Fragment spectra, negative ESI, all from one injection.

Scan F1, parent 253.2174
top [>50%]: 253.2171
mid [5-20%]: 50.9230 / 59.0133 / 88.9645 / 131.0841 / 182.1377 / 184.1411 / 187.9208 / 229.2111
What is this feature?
Tentative composition C16H29O2-. Observed at 880 s. CE 35.

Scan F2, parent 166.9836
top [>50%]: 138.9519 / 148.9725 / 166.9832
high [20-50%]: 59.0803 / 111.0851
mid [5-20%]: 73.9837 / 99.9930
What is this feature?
Reads as inorganic or metal-containing ion. (p = 0.80). Observed at 880 s. CE 35.

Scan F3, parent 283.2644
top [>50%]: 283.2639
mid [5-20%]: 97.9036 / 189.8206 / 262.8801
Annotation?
Tentative composition C18H35O2-. Observed at 880 s. CE 35.

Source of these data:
Source: Vibrio cholerae
Instrument: Thermo Fusion Orbitrap
Strain: N16961 background
Method: hilic neg
Material: bacterial cells
Run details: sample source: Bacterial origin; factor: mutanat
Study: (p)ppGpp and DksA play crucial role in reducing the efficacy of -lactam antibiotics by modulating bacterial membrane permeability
